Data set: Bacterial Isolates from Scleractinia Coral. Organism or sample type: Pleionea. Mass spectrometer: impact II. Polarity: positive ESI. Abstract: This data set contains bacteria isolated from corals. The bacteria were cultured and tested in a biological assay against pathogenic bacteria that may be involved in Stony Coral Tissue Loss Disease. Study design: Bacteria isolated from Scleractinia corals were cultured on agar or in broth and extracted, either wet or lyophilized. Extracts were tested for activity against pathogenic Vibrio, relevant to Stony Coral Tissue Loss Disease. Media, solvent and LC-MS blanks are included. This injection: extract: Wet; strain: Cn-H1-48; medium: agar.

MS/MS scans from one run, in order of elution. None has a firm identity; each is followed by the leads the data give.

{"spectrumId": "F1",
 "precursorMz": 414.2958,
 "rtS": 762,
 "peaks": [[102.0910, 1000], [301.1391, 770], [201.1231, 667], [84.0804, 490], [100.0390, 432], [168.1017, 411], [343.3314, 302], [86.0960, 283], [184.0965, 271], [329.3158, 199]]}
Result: Small ions: 100.0390 C4H6NO2+, 86.0960 C5H12N+, 84.0804 C5H10N+.

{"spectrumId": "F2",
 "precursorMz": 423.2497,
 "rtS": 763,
 "peaks": [[155.0103, 1000, "C3H8O5P+"], [98.9840, 870, "H4O4P+"], [325.2739, 777, "C20H37O3+ (loss of H3PO4)"], [251.2373, 453, "C17H31O+"], [405.2406, 369, "C20H38O6P+ (loss of H2O)"], [95.0854, 270, "C7H11+"], [81.0697, 179, "C6H9+"], [102.0912, 136], [121.1011, 123, "C9H13+"], [109.1012, 122, "C8H13+"]]}
Result: Tentatively the lipid LPA 17:1 (C20H39O7P, [M+H]+).

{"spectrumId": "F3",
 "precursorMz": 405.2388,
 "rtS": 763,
 "peaks": [[155.0101, 1000, "C3H8O5P+"], [98.9837, 357, "H4O4P+"], [251.2366, 352, "C17H31O+"], [95.0854, 161, "C7H11+"], [81.0694, 110, "C6H9+"], [109.1009, 80, "C8H13+"], [135.1169, 74, "C10H15+"], [168.1022, 66], [405.2410, 53, "precursor"], [69.0698, 44, "C5H9+"]]}
Result: Best ion formula, uncertain: C20H38O6P+.
Possible structures for C20H37O6P [M+H]+ (probability): CCCCCCC1CC1CCCCCCCC(=O)OCC1COP(=O)(O)O1 0.18 | CCCCCCCC=CCCCCCCCC(=O)OCC1COP(=O)(O)O1 (in silico) 0.09 | other 0.73

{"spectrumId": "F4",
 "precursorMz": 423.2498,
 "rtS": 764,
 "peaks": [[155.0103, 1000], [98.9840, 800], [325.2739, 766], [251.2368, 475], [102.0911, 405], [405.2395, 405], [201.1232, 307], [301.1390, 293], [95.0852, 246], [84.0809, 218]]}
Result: Mass differences fit H2O to 405.2395, H3PO4 to 325.2739. Small ions: 95.0852 C7H11+, 84.0809 C5H10N+.

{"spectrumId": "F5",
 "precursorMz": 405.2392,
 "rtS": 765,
 "peaks": [[155.0103, 1000, "C3H8O5P+"], [251.2370, 349, "C17H31O+"], [98.9841, 328, "H4O4P+"], [95.0852, 171, "C7H11+"], [81.0693, 105, "C6H9+"], [121.1011, 76, "C9H13+"], [109.1013, 67, "C8H13+"], [135.1163, 62, "C10H15+"], [405.2403, 57, "precursor"], [69.0693, 32]]}
Result: Best ion formula, uncertain: C20H38O6P+.
Possible structures for C20H37O6P [M+H]+ (probability): CCCCCCC1CC1CCCCCCCC(=O)OCC1COP(=O)(O)O1 0.18 | CCCCCCCC=CCCCCCCCC(=O)OCC1COP(=O)(O)O1 (in silico) 0.09 | other 0.73

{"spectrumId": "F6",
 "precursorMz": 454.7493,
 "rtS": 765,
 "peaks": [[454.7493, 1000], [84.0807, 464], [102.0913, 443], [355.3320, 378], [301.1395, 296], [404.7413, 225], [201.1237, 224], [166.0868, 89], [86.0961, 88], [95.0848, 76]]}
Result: Small ions: 95.0848 C7H11+, 86.0961 C5H12N+, 84.0807 C5H10N+.

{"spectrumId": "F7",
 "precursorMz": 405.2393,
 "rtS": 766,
 "peaks": [[155.0099, 1000, "C3H8O5P+"], [98.9835, 498, "H4O4P+"], [251.2367, 318, "C17H31O+"], [95.0851, 169, "C7H11+"], [81.0694, 157, "C6H9+"], [121.1004, 104, "C9H13+"], [109.1003, 89, "C8H13+"], [135.1162, 82, "C10H15+"], [69.0691, 52, "C5H9+"], [405.2396, 48, "precursor"]]}
Result: Best ion formula, uncertain: C20H38O6P+.
Possible structures for C20H37O6P [M+H]+ (probability): CCCCCCC1CC1CCCCCCCC(=O)OCC1COP(=O)(O)O1 0.18 | CCCCCCCC=CCCCCCCCC(=O)OCC1COP(=O)(O)O1 (in silico) 0.09 | other 0.73

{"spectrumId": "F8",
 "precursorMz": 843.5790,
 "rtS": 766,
 "peaks": [[201.1228, 1000, "C9H17N2O3+"], [301.1388, 820], [843.5789, 557, "precursor"], [283.1283, 439], [343.3314, 202, "C20H43N2O2+"], [501.2546, 183, "C22H37N4O9+"], [543.4474, 149, "C29H59N4O5+"], [405.2395, 141], [325.2737, 138, "C20H37O3+"], [84.0803, 111, "C5H10N+"]]}
Result: Best ion formula, uncertain: C42H79N6O11+.

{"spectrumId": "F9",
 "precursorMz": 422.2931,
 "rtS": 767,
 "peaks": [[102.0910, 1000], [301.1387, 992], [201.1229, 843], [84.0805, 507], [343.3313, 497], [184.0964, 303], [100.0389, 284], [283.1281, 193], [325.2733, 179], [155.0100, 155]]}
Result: Small ions: 100.0389 C4H6NO2+, 84.0805 C5H10N+.

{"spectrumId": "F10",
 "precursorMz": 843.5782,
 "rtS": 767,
 "peaks": [[201.1228, 1000, "C9H17N2O3+"], [301.1389, 885], [843.5787, 588, "precursor"], [283.1283, 457], [501.2547, 225, "C22H37N4O9+"], [343.3311, 217, "C20H43N2O2+"], [543.4474, 193, "C29H59N4O5+"], [302.1421, 126], [84.0804, 106, "C5H10N+"], [202.1258, 101]]}
Result: Best ion formula, uncertain: C42H79N6O11+.

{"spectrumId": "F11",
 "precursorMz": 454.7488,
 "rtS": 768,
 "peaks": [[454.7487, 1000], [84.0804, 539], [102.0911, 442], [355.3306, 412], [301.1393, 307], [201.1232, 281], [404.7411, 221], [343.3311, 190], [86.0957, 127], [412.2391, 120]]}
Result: Small ions: 86.0957 C5H12N+, 84.0804 C5H10N+.

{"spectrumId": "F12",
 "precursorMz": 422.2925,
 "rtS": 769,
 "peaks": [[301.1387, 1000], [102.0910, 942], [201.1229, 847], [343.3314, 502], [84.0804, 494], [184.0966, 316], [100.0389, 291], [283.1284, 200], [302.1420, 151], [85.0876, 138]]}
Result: Small ions: 100.0389 C4H6NO2+, 84.0804 C5H10N+.

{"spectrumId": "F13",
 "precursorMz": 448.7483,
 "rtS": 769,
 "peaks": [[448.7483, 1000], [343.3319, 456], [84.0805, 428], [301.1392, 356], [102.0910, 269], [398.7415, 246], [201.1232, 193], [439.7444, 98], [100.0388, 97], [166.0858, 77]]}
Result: Small ions: 100.0388 C4H6NO2+, 84.0805 C5H10N+.

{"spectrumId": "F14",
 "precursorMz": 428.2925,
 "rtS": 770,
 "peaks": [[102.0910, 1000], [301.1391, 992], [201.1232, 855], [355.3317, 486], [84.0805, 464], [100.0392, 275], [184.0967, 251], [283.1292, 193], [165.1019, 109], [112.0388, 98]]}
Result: Small ions: 112.0388 C5H6NO2+, 100.0392 C4H6NO2+, 84.0805 C5H10N+.

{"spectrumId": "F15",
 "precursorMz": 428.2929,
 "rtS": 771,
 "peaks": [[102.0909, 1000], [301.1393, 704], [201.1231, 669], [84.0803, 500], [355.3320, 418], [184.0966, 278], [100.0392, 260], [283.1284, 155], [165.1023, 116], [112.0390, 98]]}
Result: Small ions: 112.0390 C5H6NO2+, 100.0392 C4H6NO2+, 84.0803 C5H10N+.

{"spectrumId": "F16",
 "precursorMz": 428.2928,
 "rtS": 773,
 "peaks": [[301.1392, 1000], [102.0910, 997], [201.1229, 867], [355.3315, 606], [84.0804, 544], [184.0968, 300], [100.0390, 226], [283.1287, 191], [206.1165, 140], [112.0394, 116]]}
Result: Small ions: 112.0394 C5H6NO2+, 100.0390 C4H6NO2+, 84.0804 C5H10N+.

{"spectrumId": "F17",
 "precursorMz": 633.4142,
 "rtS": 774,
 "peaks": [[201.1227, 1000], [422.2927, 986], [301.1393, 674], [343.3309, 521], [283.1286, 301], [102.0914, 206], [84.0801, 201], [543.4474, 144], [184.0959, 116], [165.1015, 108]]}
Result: Small ions: 84.0801 C5H10N+.

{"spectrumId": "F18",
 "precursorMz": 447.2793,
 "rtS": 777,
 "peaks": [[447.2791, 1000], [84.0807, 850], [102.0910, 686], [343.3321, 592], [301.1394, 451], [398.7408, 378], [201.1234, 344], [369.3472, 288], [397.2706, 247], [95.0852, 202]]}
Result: Small ions: 95.0852 C7H11+, 84.0807 C5H10N+.

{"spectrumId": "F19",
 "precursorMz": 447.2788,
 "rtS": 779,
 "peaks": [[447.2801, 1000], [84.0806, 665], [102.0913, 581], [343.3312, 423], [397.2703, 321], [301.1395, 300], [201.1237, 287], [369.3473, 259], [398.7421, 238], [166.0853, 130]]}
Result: Small ions: 84.0806 C5H10N+.

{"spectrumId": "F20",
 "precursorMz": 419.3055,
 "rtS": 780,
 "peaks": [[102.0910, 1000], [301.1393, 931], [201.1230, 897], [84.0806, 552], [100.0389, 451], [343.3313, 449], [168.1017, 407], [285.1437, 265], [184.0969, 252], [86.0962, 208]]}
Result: Small ions: 100.0389 C4H6NO2+, 86.0962 C5H12N+, 84.0806 C5H10N+.

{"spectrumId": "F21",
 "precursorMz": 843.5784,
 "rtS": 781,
 "peaks": [[201.1231, 1000, "C9H17N2O3+"], [301.1394, 832], [283.1290, 463], [843.5786, 404, "precursor"], [343.3320, 216, "C20H43N2O2+"], [84.0802, 140, "C5H10N+"], [501.2546, 137, "C22H37N4O9+"], [543.4486, 121], [202.1260, 99], [102.0911, 96, "C5H12NO+"]]}
Result: Best ion formula, uncertain: C42H79N6O11+.

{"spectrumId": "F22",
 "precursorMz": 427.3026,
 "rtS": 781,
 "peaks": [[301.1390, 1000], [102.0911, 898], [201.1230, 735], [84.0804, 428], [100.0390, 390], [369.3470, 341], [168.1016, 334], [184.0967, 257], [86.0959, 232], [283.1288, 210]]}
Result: Small ions: 100.0390 C4H6NO2+, 86.0959 C5H12N+, 84.0804 C5H10N+.

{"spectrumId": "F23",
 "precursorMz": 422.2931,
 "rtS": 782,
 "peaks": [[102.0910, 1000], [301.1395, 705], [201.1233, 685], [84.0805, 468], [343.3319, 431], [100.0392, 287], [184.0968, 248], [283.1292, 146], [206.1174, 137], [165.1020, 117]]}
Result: Small ions: 100.0392 C4H6NO2+, 84.0805 C5H10N+.

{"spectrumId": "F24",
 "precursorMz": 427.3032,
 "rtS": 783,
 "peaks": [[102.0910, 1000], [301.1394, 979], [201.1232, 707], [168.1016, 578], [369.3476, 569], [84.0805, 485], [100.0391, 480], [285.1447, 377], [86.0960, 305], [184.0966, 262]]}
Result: Small ions: 100.0391 C4H6NO2+, 86.0960 C5H12N+, 84.0805 C5H10N+.

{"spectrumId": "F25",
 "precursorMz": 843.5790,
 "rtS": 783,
 "peaks": [[201.1233, 1000, "C9H17N2O3+"], [301.1393, 793], [843.5790, 564, "precursor"], [283.1292, 427], [343.3326, 192, "C20H43N2O2+"], [501.2562, 153, "C22H37N4O9+"], [84.0806, 142, "C5H10N+"], [543.4487, 135], [202.1264, 97], [102.0910, 80, "C5H12NO+"]]}
Result: Best ion formula, uncertain: C42H79N6O11+.

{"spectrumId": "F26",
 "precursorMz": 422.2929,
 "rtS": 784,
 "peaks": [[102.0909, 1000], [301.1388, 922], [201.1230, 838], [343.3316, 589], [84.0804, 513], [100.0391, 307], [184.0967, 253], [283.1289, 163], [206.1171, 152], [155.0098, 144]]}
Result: Small ions: 100.0391 C4H6NO2+, 84.0804 C5H10N+.

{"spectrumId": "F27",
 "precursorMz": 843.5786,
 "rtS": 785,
 "peaks": [[201.1231, 1000, "C9H17N2O3+"], [301.1395, 796], [843.5790, 585, "precursor"], [283.1287, 431], [343.3316, 163, "C20H43N2O2+"], [501.2554, 156, "C22H37N4O9+"], [84.0805, 144, "C5H10N+"], [543.4482, 114], [102.0911, 90, "C5H12NO+"], [184.0966, 77, "C9H14NO3+"]]}
Result: Best ion formula, uncertain: C42H79N6O11+.

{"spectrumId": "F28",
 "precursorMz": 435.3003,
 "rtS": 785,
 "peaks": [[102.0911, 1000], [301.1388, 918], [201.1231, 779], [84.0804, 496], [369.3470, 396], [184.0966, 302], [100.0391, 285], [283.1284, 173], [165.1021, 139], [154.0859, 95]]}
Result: Small ions: 100.0391 C4H6NO2+, 84.0804 C5H10N+.

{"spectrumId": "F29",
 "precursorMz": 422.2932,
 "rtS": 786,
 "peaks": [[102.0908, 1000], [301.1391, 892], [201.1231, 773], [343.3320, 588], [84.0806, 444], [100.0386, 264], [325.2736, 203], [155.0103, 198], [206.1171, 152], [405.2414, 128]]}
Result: Small ions: 100.0386 C4H6NO2+, 84.0806 C5H10N+.

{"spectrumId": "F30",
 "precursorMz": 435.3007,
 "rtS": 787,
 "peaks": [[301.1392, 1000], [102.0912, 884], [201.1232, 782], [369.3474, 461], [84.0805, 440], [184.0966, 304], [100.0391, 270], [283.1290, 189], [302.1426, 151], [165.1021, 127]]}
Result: Small ions: 100.0391 C4H6NO2+, 84.0805 C5H10N+.

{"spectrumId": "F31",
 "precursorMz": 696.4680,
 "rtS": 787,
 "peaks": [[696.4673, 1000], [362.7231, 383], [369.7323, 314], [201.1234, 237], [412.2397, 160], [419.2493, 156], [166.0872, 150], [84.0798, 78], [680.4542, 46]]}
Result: Small ions: 166.0872 C9H12NO2+, 84.0798 C5H10N+.

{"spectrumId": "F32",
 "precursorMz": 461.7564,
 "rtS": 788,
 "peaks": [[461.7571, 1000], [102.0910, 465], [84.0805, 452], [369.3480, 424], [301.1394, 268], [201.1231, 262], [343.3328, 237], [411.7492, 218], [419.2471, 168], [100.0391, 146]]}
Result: Small ions: 100.0391 C4H6NO2+, 84.0805 C5H10N+.

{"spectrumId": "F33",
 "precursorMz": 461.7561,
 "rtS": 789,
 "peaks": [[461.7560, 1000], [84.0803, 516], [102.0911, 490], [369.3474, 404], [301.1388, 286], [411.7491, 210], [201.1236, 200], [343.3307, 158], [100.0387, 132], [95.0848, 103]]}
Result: Small ions: 100.0387 C4H6NO2+, 95.0848 C7H11+, 84.0803 C5H10N+.

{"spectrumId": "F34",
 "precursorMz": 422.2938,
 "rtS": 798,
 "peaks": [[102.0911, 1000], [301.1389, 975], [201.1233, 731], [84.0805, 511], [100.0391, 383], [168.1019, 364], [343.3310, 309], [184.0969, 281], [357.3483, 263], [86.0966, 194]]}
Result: Small ions: 100.0391 C4H6NO2+, 86.0966 C5H12N+, 84.0805 C5H10N+.
